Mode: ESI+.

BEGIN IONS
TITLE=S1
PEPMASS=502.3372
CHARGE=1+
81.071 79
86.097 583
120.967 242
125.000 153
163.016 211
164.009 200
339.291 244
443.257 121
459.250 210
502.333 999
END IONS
Small ions: 86.097 C5H12N+, 81.071 C6H9+. RT 7.2 min.

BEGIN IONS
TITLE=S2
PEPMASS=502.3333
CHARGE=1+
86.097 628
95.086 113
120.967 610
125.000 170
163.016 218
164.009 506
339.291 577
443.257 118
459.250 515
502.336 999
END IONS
Small ions: 95.086 C7H11+, 86.097 C5H12N+. RT 7.2 min.

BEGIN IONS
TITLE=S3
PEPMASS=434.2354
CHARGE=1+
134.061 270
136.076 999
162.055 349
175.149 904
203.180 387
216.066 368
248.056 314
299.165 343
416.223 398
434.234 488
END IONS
C27H32NO4+; most likely C27H31NO4 as [M+H]+. No structure assigned. RT 7.2 min.
Structure candidates for C27H31NO4 [M+H]+, most likely first: Ilicicolin H, CC=CC1C(C(=O)c2c(O)ncc(-c3ccc(O)cc3)c2O)C=C(C)C2CCC(C)CC21: 0.47; none of these: 0.53
Assigned peaks: 134.061 C8H8NO+; 136.076 C8H10NO+; 162.055 C9H8NO2+; 175.149 C13H19+; 203.180 C15H23+; 216.066 C12H10NO3+; 299.165 C19H23O3+ (loss of C8H9NO); 416.223 C27H30NO3+ (loss of H2O); 434.234 C27H32NO4+ precursor

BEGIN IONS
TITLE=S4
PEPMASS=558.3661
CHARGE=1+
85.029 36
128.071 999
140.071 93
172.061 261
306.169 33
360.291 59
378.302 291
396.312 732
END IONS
[M+H]+ of C29H51NO9; a weak lead is Epicoccamide, CC(CCCCCCCCCCCCCCOC1OC(CO)C(O)C(O)C1O)C(O)=C1C(=O)C(C)N(C)C1=O or something close to it. Class: Fatty Acyls. RT 7.2 min.
Structure candidates for C29H51NO9 [M+H]+, most likely first: Epicoccamide, CC(CCCCCCCCCCCCCCOC1OC(CO)C(O)C(O)C1O)C(O)=C1C(=O)C(C)N(C)C1=O: 0.61; none of these: 0.39
Assigned peaks: 128.071 C6H10NO2+; 140.071 C7H10NO2+; 172.061 C7H10NO4+; 360.291 C23H38NO2+ (loss of C6H14O7); 378.302 C23H40NO3+ (loss of C6H12O6); 396.312 C23H42NO4+ (loss of C6H10O5)

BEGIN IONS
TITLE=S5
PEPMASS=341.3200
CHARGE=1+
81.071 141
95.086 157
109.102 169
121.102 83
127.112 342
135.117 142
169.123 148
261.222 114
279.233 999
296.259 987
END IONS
Small ions: 135.117 C10H15+, 127.112 C8H15O+, 121.102 C9H13+, 109.102 C8H13+, 95.086 C7H11+, 81.071 C6H9+. RT 7.2 min.

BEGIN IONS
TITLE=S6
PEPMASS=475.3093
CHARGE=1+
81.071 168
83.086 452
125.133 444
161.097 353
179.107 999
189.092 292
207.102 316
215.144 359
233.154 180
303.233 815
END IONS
Best ion formula, uncertain: C28H43O6+. RT 7.2 min.
Assigned peaks: 81.071 C6H9+; 83.086 C6H11+; 125.133 C9H17+; 161.097 C11H13O+; 179.107 C11H15O2+; 189.092 C12H13O2+; 207.102 C12H15O3+; 215.144 C15H19O+; 233.154 C15H21O2+; 303.233 C20H31O2+ (loss of C8H12O4)

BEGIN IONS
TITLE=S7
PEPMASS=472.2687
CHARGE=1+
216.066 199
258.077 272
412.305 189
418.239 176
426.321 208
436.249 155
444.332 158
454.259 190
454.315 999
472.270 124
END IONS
Ion formula C27H38NO6+; adduct and structure open. A better scan would help confirm this. Much of the strong signal is not assigned to this ion. RT 7.2 min.

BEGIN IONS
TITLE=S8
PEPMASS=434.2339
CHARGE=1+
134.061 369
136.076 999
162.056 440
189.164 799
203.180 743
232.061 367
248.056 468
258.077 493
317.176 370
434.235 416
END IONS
C27H32NO4+; most likely C27H31NO4 as [M+H]+. No structure assigned. RT 7.4 min.
Structure candidates for C27H31NO4 [M+H]+, most likely first: Ilicicolin H, CC=CC1C(C(=O)c2c(O)ncc(-c3ccc(O)cc3)c2O)C=C(C)C2CCC(C)CC21: 0.47; none of these: 0.53
Assigned peaks: 134.061 C8H8NO+; 136.076 C8H10NO+; 162.056 C9H8NO2+; 189.164 C14H21+; 203.180 C15H23+; 232.061 C12H10NO4+; 258.077 C14H12NO4+ (loss of C13H20); 317.176 C19H25O4+ (loss of C8H7N); 434.235 C27H32NO4+ precursor

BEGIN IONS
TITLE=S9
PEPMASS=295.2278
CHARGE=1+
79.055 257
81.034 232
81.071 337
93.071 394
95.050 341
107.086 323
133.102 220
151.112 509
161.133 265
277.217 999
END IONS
A weak lead: FA 18:3;O, C18H30O3, [M+H]+. RT 7.5 min.
Assigned peaks: 79.055 C6H7+; 81.034 C5H5O+; 81.071 C6H9+; 93.071 C7H9+; 95.050 C6H7O+; 107.086 C8H11+ (loss of C10H20O3); 133.102 C10H13+ (loss of C8H18O3); 151.112 C10H15O+ (loss of C8H16O2); 161.133 C12H17+ (loss of C6H14O3); 277.217 C18H29O2+ (loss of H2O)

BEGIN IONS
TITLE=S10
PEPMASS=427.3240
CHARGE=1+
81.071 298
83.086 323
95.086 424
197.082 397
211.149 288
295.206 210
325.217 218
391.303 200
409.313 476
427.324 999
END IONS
Mass differences fit H2O to 409.313, 2 H2O to 391.303. Small ions: 95.086 C7H11+, 83.086 C6H11+, 81.071 C6H9+. RT 7.5 min.

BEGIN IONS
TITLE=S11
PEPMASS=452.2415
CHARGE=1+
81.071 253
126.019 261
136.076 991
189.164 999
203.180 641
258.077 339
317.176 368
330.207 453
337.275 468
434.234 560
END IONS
Tentative formulas, best first: C20H39NO8P+ (85% of fragment height). The first would be C20H38NO8P as [M+H]+. If C20H39NO8P+: fragment formulas: 434.234 C20H37NO7P+, 330.207 C13H33NO6P+, 317.176 C19H25O4+, 203.180 C15H23+, 189.164 C14H21+, 136.076 C8H10NO+, 126.019 C5H4NO3+, 81.071 C6H9+. RT 7.5 min.

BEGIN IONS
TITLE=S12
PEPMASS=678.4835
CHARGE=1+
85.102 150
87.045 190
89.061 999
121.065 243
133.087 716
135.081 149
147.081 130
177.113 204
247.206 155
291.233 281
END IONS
[M+NH4]+ of C35H64O11; a weak lead is CCCCCCCCCc1ccc(OCCOCCOCCOCCOCCOCCOCCOCCOCCOCCO)cc1 or something close to it. Class: Phenol ethers. RT 7.5 min.
Structure candidates for C35H64O11 [M+NH4]+, most likely first: CCCCCCCCCc1ccc(OCCOCCOCCOCCOCCOCCOCCOCCOCCOCCO)cc1: 0.18; CCCCCCC(C)(C)c1ccc(OCCOCCOCCOCCOCCOCCOCCOCCOCCOCCO)cc1: 0.14; CC(C)CC(C)CC(C)c1ccc(OCCOCCOCCOCCOCCOCCOCCOCCOCCOCCO)cc1: 0.06; none of these: 0.62
Assigned peaks: 85.102 C6H13+; 87.045 C4H7O2+; 89.061 C4H9O2+; 121.065 C8H9O+; 133.087 C6H13O3+; 135.081 C9H11O+; 147.081 C10H11O+; 177.113 C8H17O4+; 247.206 C17H27O+; 291.233 C19H31O2+

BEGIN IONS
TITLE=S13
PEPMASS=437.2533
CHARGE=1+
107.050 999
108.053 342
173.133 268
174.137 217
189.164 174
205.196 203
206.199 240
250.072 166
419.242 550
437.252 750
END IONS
Mass differences fit H2O to 419.242. Small ions: 173.133 C13H17+, 107.050 C7H7O+. RT 7.6 min.

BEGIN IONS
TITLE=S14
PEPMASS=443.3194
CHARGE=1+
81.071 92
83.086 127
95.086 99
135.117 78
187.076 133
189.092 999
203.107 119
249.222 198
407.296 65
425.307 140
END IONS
Best ion formula, uncertain: C28H43O4+. A better scan would help confirm this. RT 7.6 min.
Assigned peaks: 81.071 C6H9+; 83.086 C6H11+; 95.086 C7H11+; 135.117 C10H15+; 187.076 C12H11O2+; 189.092 C12H13O2+; 203.107 C13H15O2+; 249.222 C17H29O+ (loss of C11H14O3); 407.296 C28H39O2+ (loss of 2 H2O); 425.307 C28H41O3+ (loss of H2O)

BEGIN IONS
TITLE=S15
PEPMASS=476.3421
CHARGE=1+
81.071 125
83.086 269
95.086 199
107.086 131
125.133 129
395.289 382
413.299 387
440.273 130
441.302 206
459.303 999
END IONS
Tentative formulas, best first: C25H50NO5S+ (67% of fragment height). Small ions: 125.133 C9H17+, 107.086 C8H11+, 95.086 C7H11+, 83.086 C6H11+, 81.071 C6H9+. RT 7.6 min.

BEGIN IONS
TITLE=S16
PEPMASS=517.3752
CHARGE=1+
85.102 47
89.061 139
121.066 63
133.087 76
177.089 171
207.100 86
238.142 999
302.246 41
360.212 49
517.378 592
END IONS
Small ions: 133.087 C6H13O3+, 121.066 C8H9O+, 89.061 C4H9O2+. RT 7.7 min.

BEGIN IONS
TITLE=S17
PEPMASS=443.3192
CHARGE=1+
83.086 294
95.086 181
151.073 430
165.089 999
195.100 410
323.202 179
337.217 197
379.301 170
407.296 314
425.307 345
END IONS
Best ion formula, uncertain: C28H43O4+. A better scan would help confirm this. RT 7.7 min.
Assigned peaks: 83.086 C6H11+; 95.086 C7H11+; 379.301 C27H39O+ (loss of CH2O2 + H2O); 407.296 C28H39O2+ (loss of 2 H2O); 425.307 C28H41O3+ (loss of H2O)

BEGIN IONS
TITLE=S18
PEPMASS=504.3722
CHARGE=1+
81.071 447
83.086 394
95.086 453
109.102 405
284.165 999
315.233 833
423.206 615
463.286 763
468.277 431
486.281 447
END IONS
Best ion formula, uncertain: C30H50NO5+. A better scan would help confirm this. RT 7.7 min.
Assigned peaks: 81.071 C6H9+; 83.086 C6H11+; 95.086 C7H11+; 109.102 C8H13+; 315.233 C21H31O2+ (loss of C9H19NO3)

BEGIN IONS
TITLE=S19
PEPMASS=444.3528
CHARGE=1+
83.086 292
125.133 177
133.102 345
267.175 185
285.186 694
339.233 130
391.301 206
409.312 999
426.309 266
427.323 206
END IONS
Small ions: 133.102 C10H13+, 125.133 C9H17+, 83.086 C6H11+. RT 7.8 min.

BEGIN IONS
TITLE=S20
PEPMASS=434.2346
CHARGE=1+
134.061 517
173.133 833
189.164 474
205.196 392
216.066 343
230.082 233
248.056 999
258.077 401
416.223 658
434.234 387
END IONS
C27H32NO4+; most likely C27H31NO4 as [M+H]+. No structure assigned. RT 7.8 min.
Structure candidates for C27H31NO4 [M+H]+, most likely first: Ilicicolin H, CC=CC1C(C(=O)c2c(O)ncc(-c3ccc(O)cc3)c2O)C=C(C)C2CCC(C)CC21: 0.48; none of these: 0.52
Assigned peaks: 134.061 C8H8NO+; 173.133 C13H17+; 189.164 C14H21+; 205.196 C15H25+; 216.066 C12H10NO3+; 230.082 C13H12NO3+; 258.077 C14H12NO4+ (loss of C13H20); 416.223 C27H30NO3+ (loss of H2O); 434.234 C27H32NO4+ precursor

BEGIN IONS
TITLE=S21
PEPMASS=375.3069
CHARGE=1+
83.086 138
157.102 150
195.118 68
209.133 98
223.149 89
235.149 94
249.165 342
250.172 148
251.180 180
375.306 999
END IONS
Best ion formula, uncertain: C28H39+. A better scan would help confirm this. RT 7.8 min.
Assigned peaks: 83.086 C6H11+; 157.102 C12H13+; 195.118 C15H15+ (loss of C13H24); 209.133 C16H17+ (loss of C12H22); 223.149 C17H19+ (loss of C11H20); 235.149 C18H19+ (loss of C10H20); 249.165 C19H21+ (loss of C9H18); 250.172 C19H22+•; 251.180 C19H23+ (loss of C9H16); 375.306 C28H39+ precursor

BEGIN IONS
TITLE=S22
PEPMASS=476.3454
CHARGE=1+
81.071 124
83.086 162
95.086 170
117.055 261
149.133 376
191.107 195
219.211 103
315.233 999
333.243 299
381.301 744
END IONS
Small ions: 149.133 C11H17+, 117.055 C5H9O3+, 95.086 C7H11+, 83.086 C6H11+, 81.071 C6H9+. RT 7.9 min.

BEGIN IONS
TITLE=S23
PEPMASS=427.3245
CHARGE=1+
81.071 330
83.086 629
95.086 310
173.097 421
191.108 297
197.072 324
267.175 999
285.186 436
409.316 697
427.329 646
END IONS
Mass differences fit H2O to 409.316. Small ions: 95.086 C7H11+, 83.086 C6H11+, 81.071 C6H9+. RT 7.9 min.

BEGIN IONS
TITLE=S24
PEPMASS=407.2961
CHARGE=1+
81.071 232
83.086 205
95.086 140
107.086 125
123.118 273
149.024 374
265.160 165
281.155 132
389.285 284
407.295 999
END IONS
Ion formula C28H39O2+; adduct and structure open. Another ion of the same compound would help confirm this. RT 7.9 min.
Assigned peaks: 81.071 C6H9+; 83.086 C6H11+; 95.086 C7H11+; 107.086 C8H11+; 123.118 C9H15+; 265.160 C19H21O+ (loss of C9H18O); 281.155 C19H21O2+ (loss of C9H18); 389.285 C28H37O+ (loss of H2O); 407.295 C28H39O2+ precursor

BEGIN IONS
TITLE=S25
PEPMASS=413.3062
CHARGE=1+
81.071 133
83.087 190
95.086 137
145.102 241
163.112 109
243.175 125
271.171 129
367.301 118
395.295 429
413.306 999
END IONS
Ion formula C27H41O3+; adduct and structure open. RT 7.9 min.
Assigned peaks: 81.071 C6H9+; 83.087 C6H11+; 95.086 C7H11+; 145.102 C11H13+; 163.112 C11H15O+; 243.175 C17H23O+ (loss of C10H18O2); 271.171 C18H23O2+ (loss of C9H18O); 367.301 C26H39O+ (loss of CH2O2); 413.306 C27H41O3+ precursor

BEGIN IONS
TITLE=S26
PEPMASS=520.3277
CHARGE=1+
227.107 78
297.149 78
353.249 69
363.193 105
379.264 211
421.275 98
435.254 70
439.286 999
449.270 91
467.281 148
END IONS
Not annotated. RT 8.0 min.

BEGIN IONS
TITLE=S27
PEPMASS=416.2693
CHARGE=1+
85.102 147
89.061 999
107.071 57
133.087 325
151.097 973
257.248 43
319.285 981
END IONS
[M+NH4]+ of C18H38O7S; a weak lead is 2-[2-(2-dodecoxyethoxy)ethoxy]ethyl hydrogen sulfate, CCCCCCCCCCCCOCCOCCOCCOS(=O)(=O)O or something close to it. Class: Organic sulfuric acids and derivatives. RT 8.0 min.
Structure candidates for C18H38O7S [M+NH4]+, most likely first: 2-[2-(2-dodecoxyethoxy)ethoxy]ethyl hydrogen sulfate, CCCCCCCCCCCCOCCOCCOCCOS(=O)(=O)O: 0.56; none of these: 0.44
Assigned peaks: 85.102 C6H13+; 89.061 C4H9O2+; 107.071 C4H11O3+; 133.087 C6H13O3+; 151.097 C6H15O4+; 257.248 C16H33O2+ (loss of C2H9NO5S); 319.285 C18H39O4+ (loss of H3NO3S)

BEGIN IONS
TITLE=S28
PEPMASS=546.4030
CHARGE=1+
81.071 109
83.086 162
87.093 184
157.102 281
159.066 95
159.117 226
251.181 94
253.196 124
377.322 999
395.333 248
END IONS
Ion formula C29H56NO8+; adduct and structure open. A better scan would help confirm this. Much of the strong signal is not assigned to this ion. RT 8.1 min.

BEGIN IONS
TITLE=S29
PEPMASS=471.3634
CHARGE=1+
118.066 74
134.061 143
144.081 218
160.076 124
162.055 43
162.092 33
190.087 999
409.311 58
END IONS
Tentative formulas, best first: C26H51N2O3S+ (80% of fragment height). The first would be C26H50N2O3S as [M+H]+. If C26H51N2O3S+: assigned ions: 190.087 C11H12NO2+, 162.055 C9H8NO2+, 160.076 C10H10NO+, 144.081 C10H10N+, 134.061 C8H8NO+, 118.066 C8H8N+. RT 8.1 min.

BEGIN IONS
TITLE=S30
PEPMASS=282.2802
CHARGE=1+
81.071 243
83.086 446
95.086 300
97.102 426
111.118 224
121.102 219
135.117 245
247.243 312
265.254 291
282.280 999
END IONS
A weak lead: FA 18:1 amide, C18H35NO, [M+H]+. RT 8.1 min.
Assigned peaks: 81.071 C6H9+; 83.086 C6H11+ (loss of C12H25NO); 95.086 C7H11+ (loss of C11H25NO); 97.102 C7H13+ (loss of C11H23NO); 111.118 C8H15+ (loss of C10H21NO); 121.102 C9H13+ (loss of C9H23NO); 135.117 C10H15+ (loss of C8H21NO); 247.243 C18H31+ (loss of H2O + NH3); 265.254 C18H33O+ (loss of NH3); 282.280 C18H36NO+ precursor

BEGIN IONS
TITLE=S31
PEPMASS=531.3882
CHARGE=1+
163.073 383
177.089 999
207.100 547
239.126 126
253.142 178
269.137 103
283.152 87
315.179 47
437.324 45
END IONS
Tentative formulas, best first: C27H56NaO8+ (97% of fragment height). RT 8.1 min.

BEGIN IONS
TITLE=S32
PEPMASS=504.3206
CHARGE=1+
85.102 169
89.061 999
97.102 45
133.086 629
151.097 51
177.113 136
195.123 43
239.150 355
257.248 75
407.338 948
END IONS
[M+NH4]+ of C22H46O9S; a weak lead is C12-alkyl-5-ethoxy-sulfate, CCCCCCCCCCCCOCCOCCOCCOCCOCCOS(=O)(=O)O or something close to it. Class: Organic sulfuric acids and derivatives. RT 8.1 min.
Structure candidates for C22H46O9S [M+NH4]+, most likely first: C12-alkyl-5-ethoxy-sulfate, CCCCCCCCCCCCOCCOCCOCCOCCOCCOS(=O)(=O)O: 0.58; none of these: 0.42
Assigned peaks: 85.102 C6H13+; 89.061 C4H9O2+; 97.102 C7H13+; 133.086 C6H13O3+; 151.097 C6H15O4+; 177.113 C8H17O4+; 195.123 C8H19O5+; 239.150 C10H23O6+; 257.248 C16H33O2+; 407.338 C22H47O6+ (loss of H3NO3S)

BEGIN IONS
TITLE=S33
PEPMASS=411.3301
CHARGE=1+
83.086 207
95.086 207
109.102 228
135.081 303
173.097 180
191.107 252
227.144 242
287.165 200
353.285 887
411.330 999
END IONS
Small ions: 135.081 C9H11O+, 109.102 C8H13+, 95.086 C7H11+, 83.086 C6H11+. RT 8.1 min.

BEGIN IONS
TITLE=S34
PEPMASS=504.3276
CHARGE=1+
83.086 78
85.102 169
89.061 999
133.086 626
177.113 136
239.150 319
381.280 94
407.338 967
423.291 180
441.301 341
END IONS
Small ions: 133.086 C6H13O3+, 89.061 C4H9O2+, 85.102 C6H13+, 83.086 C6H11+. RT 8.1 min.

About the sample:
The study covers: Epicoccum, Bacillus
Mass spectrometer: Q Exactive
Preparation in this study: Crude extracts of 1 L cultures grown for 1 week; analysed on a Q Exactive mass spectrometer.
Material: crude extract of culture
Time: 1 week
Setting: light
Title: Florida Citrus Strains crude extracts - 02212020
